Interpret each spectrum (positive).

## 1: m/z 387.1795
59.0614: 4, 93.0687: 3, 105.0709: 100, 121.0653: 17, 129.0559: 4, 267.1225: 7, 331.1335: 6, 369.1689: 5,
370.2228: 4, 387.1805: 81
C22H27O6+; most likely C22H26O6 as [M+H]+. No structure assigned. Confidence 0.75. Retention time: 40 s.
Structure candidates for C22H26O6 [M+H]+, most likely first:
51% Cc1ccc(C2OC3COC(c4ccc(C)cc4)OC3C(C(O)CO)O2)cc1
5% Cc1ccc(C2OCC(C(O)C(O)C3COC(c4ccc(C)cc4)O3)O2)cc1
44% none of these
Peak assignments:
387.1805 = precursor
369.1689 = C22H25O5+ (H2O lost)
267.1225 = C14H19O5+ (C8H8O lost)
121.0653 = C8H9O+
105.0709 = C8H9+

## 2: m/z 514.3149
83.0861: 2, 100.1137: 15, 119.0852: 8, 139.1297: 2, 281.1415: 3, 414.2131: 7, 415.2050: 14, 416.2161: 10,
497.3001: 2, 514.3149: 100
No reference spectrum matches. No formula scored well. By mass alone: 119.0852 C9H11+, 83.0861 C6H11+. Retention time: 40 s.

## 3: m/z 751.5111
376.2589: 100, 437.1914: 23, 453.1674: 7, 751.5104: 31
Best ion formula, uncertain: C42H67N6O6+. Another ion of the same compound would help confirm this. Confidence 0.50. Retention time: 41 s.
Peak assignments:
751.5104 = precursor
437.1914 = C22H25N6O4+
376.2589 = C21H34N3O3+

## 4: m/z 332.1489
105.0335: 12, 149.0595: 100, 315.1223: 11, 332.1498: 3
Likely Diethylene glycol dibenzoate, O=C(OCCOCCOC(=O)c1ccccc1)c1ccccc1 (C18H18O5, [M+NH4]+). Class: Benzene and substituted derivatives. Confidence 0.87. Retention time: 42 s.
Structure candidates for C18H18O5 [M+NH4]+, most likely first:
87% Diethylene glycol dibenzoate, O=C(OCCOCCOC(=O)c1ccccc1)c1ccccc1
13% none of these
Peak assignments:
332.1498 = precursor
315.1223 = C18H19O5+ (NH3 lost)
149.0595 = C9H9O2+ (C9H13NO3 lost)
105.0335 = C7H5O+ benzoyl

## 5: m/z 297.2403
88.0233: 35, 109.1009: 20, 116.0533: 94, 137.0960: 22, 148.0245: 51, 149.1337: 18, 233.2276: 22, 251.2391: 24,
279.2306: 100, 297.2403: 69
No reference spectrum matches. No formula scored well. Mass differences fit H2O to 279.2306. By mass alone: 109.1009 C8H13+. Retention time: 47 s.

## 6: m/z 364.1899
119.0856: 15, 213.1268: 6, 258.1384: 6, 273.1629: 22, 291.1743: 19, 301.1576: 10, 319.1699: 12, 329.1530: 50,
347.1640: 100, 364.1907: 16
C23H26NO3+; most likely C23H22O3 as [M+NH4]+. No structure assigned. Confidence 0.76. Retention time: 47 s.
Peak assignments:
364.1907 = precursor
347.1640 = C23H23O3+ (NH3 lost)
329.1530 = C23H21O2+ (H2O + NH3 lost)
319.1699 = C22H23O2+ (CH3NO lost)
301.1576 = C22H21O+ (CH5NO2 lost)
291.1743 = C21H23O+ (C2H3NO2 lost)
273.1629 = C21H21+ (C2H5NO3 lost)
213.1268 = C15H17O+ (C8H9NO2 lost)
119.0856 = C9H11+

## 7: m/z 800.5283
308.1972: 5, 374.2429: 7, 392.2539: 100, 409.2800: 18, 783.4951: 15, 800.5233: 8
Best ion formula, uncertain: C42H70N7O8+. Another ion of the same compound would help confirm this. Confidence 0.61. Retention time: 49 s.
Peak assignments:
800.5233 = precursor
374.2429 = C21H32N3O3+
308.1972 = C16H26N3O3+

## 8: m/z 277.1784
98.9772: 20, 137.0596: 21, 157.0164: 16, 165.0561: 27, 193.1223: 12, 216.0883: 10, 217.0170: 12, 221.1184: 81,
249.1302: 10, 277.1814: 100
Best ion formula, uncertain: C17H25O3+. Another ion of the same compound would help confirm this. Confidence 0.77. Retention time: 50 s.
Peak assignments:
277.1814 = precursor
221.1184 = C13H17O3+ (C4H8 lost)
193.1223 = C12H17O2+ (C5H8O lost)
137.0596 = C8H9O2+ (C9H16O lost)

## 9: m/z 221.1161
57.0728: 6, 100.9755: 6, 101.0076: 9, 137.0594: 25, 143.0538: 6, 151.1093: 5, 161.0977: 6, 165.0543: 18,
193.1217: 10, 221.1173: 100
Composition C13H17O3+; not identified further. Retention time: 52 s.

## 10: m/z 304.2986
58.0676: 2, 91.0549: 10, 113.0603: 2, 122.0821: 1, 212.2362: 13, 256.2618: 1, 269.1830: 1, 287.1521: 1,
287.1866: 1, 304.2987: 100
Benzododecinium, CCCCCCCCCCCC[N+](C)(C)Cc1ccccc1 or a close isomer (C21H38N, [M]+). Class: Benzene and substituted derivatives. A better scan would help confirm this. Confidence 0.90. Retention time: 52 s.
Structure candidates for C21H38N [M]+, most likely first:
90% Benzododecinium, CCCCCCCCCCCC[N+](C)(C)Cc1ccccc1
10% none of these
Peak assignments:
304.2987 = precursor
212.2362 = C14H30N+ (C7H8 lost)
91.0549 = C7H7+

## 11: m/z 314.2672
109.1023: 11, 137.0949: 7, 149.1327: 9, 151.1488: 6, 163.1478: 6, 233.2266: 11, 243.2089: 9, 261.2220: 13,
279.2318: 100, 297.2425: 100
C18H36NO3+; most likely C18H32O3 as [M+NH4]+. No structure assigned. Confidence 0.85. Retention time: 53 s.
Peak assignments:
297.2425 = C18H33O3+ (NH3 lost)
279.2318 = C18H31O2+ (H2O + NH3 lost)
261.2220 = C18H29O+ (2 H2O + NH3 lost)
233.2266 = C17H29+ (CH7NO3 lost)
163.1478 = C12H19+ (C6H17NO3 lost)
151.1488 = C11H19+ (C7H17NO3 lost)
149.1327 = C11H17+ (C7H19NO3 lost)

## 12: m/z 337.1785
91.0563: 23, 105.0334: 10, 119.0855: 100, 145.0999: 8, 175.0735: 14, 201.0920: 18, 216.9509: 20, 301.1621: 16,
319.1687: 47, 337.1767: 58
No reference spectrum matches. No formula scored well. Mass differences fit H2O to 319.1687. By mass alone: 119.0855 C9H11+. Retention time: 53 s.

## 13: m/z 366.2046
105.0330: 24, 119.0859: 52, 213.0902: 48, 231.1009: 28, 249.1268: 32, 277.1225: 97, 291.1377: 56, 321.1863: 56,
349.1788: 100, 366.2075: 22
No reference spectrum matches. Tentative formulas, best first: C23H28NO3+, score 0.81; C15H32N3O5S+, score 0.18. Under C23H28NO3+: peaks explained: 349.1788 C23H25O3+, 321.1863 C22H25O2+, 291.1377 C20H19O2+, 277.1225 C19H17O2+, 249.1268 C18H17O+, 231.1009 C14H15O3+, 213.0902 C14H13O2+, 119.0859 C9H11+, 105.0330 C7H5O+. Mass differences fit NH3 to 349.1788. Retention time: 53 s.

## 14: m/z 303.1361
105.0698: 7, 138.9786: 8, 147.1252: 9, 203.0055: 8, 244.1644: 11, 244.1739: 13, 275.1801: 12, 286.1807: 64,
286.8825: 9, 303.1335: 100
Composition C19H20NaO2+; not identified further. Another ion of the same compound would help confirm this. Retention time: 55 s.

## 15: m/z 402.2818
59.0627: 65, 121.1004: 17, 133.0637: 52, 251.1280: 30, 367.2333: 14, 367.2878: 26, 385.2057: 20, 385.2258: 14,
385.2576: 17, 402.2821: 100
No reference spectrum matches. No formula scored well. Mass differences fit NH3 to 385.2576. By mass alone: 121.1004 C9H13+. Retention time: 55 s.

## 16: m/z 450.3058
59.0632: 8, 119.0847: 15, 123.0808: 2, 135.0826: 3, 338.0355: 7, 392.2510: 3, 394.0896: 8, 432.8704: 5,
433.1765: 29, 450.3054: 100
Best ion formula, uncertain: C23H40N5O4+. Another ion of the same compound would help confirm this. Retention time: 56 s.

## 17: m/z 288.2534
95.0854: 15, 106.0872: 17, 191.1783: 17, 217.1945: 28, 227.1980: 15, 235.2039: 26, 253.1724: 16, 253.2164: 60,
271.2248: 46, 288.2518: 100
Composition C16H34NO3+; not identified further. Retention time: 57 s.

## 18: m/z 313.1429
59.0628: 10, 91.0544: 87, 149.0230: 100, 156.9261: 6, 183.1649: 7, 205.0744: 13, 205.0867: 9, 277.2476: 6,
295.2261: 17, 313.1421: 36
[M+H]+ of C19H20O4; probably Benzyl butyl phthalate, CCCCOC(=O)c1ccccc1C(=O)OCc1ccccc1 or a near isomer. Class: Benzene and substituted derivatives. A better scan would help confirm this. Confidence 0.80. Retention time: 58 s.
Structure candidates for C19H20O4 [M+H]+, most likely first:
80% Benzyl butyl phthalate, CCCCOC(=O)c1ccccc1C(=O)OCc1ccccc1
20% none of these
Peak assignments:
313.1421 = precursor
205.0867 = C12H13O3+ (C7H8O lost)
149.0230 = C8H5O3+ (C11H16O lost)
91.0544 = C7H7+

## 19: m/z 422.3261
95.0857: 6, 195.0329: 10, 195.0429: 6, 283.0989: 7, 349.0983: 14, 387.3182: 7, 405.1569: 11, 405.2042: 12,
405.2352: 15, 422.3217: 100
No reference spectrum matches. No formula scored well. By mass alone: 95.0857 C7H11+. Retention time: 59 s.

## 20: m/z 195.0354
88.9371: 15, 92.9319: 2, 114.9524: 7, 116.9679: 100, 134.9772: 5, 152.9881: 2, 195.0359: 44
Reads as inorganic or metal-containing ion. Confidence 0.80. Retention time: 60 s.

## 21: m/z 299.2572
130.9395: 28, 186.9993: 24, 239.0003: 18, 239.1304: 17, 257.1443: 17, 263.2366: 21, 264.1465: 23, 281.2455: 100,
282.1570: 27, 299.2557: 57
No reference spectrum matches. No formula scored well. Mass differences fit 2 H2O to 263.2366. Retention time: 60 s.

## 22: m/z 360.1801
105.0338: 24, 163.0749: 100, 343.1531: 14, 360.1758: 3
Tentatively Di(propylene glycol) dibenzoate, CC(COCC(C)OC(=O)c1ccccc1)OC(=O)c1ccccc1 or a related isomer (C20H22O5, [M+NH4]+). Confidence 0.58. Retention time: 61 s.
Structure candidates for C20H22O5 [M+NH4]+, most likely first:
40% Di(propylene glycol) dibenzoate, CC(COCC(C)OC(=O)c1ccccc1)OC(=O)c1ccccc1
8% 3-(3-benzoyloxypropoxy)propyl benzoate, O=C(OCCCOCCCOC(=O)c1ccccc1)c1ccccc1
4% 2-(2-benzoyloxypropoxy)propyl benzoate, CC(COC(=O)c1ccccc1)OCC(C)OC(=O)c1ccccc1
3% 2-(1-benzoyloxypropan-2-yloxy)propyl benzoate, CC(COC(=O)c1ccccc1)OC(C)COC(=O)c1ccccc1
45% none of these
Peak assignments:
343.1531 = C20H23O5+ (NH3 lost)
163.0749 = C10H11O2+ (C10H15NO3 lost)
105.0338 = C7H5O+

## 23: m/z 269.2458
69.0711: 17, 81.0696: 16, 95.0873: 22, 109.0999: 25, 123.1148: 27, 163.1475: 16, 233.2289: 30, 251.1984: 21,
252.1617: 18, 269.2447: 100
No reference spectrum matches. No formula scored well. By mass alone: 81.0696 C6H9+. Retention time: 63 s.

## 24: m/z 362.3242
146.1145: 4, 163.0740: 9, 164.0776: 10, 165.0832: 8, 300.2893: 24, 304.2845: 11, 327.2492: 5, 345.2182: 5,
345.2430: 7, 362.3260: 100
Best ion formula, uncertain: C20H44NO4+. A better scan would help confirm this. Retention time: 63 s.

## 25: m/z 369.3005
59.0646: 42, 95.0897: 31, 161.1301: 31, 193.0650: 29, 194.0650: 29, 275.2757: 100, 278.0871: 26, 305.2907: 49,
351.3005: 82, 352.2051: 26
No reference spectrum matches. No formula scored well. Retention time: 64 s.

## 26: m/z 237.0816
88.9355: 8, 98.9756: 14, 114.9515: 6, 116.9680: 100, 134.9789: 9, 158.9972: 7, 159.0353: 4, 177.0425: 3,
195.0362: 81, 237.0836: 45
Probably not a sample metabolite as such: calcium adduct ion, CaC8H21O3S+. Confidence 0.93. Retention time: 65 s.

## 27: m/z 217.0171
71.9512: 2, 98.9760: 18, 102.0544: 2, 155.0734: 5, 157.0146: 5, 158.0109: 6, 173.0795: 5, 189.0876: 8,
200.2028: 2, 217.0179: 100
Probably not a sample metabolite as such: iron adduct ion, FeC10H11NO+. Confidence 0.55. Retention time: 68 s.

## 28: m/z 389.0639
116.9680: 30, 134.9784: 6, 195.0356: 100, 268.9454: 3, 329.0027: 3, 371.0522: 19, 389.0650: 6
The ion at 195.0356 would be the monomer if this is a proton-bound dimer. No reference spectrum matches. No formula scored well. Retention time: 69 s.

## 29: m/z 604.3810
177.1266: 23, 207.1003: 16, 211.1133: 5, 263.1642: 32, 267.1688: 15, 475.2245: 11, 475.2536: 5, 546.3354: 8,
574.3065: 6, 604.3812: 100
Best ion formula, uncertain: C34H54NO8+. Class: Benzene and substituted derivatives. Confidence 0.85. Retention time: 70 s.
Peak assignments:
604.3812 = precursor
475.2536 = C26H37NO7+•
263.1642 = C16H23O3+
207.1003 = C12H15O3+
177.1266 = C12H17O+

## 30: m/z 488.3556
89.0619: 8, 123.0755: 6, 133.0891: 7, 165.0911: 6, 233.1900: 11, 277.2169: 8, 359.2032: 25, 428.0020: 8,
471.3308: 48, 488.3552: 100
Likely CC(C)(C)CC(C)(C)c1ccc(OCCOCCOCCOCCOCCOCCO)cc1 (C26H46O7, [M+NH4]+). A better scan would help confirm this. Confidence 0.71. Retention time: 71 s.
Structure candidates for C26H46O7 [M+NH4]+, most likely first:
71% CC(C)(C)CC(C)(C)c1ccc(OCCOCCOCCOCCOCCOCCO)cc1
29% none of these
Peak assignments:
488.3552 = precursor
471.3308 = C26H47O7+ (NH3 lost)
233.1900 = C16H25O+
165.0911 = C10H13O2+

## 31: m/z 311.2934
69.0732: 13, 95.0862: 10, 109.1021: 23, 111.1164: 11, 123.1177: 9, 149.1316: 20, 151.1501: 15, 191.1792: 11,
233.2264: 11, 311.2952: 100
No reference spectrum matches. No formula scored well. By mass alone: 123.1177 C9H15+, 111.1164 C8H15+, 109.1021 C8H13+, 95.0862 C7H11+. Retention time: 108 s.

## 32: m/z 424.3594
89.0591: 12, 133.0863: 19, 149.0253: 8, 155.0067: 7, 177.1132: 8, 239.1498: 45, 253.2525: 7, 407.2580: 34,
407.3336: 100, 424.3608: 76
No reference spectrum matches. No formula scored well. Mass differences fit NH3 to 407.3336. By mass alone: 133.0863 C6H13O3+, 89.0591 C4H9O2+. Often a marker: 133.0863 (polyethylene glycol unit); isomers are possible. Retention time: 109 s.

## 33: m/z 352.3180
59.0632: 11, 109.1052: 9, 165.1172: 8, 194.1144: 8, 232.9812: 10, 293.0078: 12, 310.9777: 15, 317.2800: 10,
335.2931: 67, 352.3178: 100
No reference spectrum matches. Tentative formulas, best first: C22H42NO2+, score 0.10. Mass differences fit NH3 to 335.2931. Retention time: 111 s.

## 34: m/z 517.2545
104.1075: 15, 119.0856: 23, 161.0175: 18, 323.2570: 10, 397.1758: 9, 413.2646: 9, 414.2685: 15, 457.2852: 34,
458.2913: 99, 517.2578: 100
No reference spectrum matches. No formula scored well. By mass alone: 119.0856 C9H11+, 104.1075 C5H14NO+. Often a marker: 104.1075 (choline); isomers are possible. Retention time: 118 s.

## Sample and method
Sample origin: Mus musculus
Run details: health: diabetic; material: Plasma; genotype: db/db diabetic; method: positive ion mode
Data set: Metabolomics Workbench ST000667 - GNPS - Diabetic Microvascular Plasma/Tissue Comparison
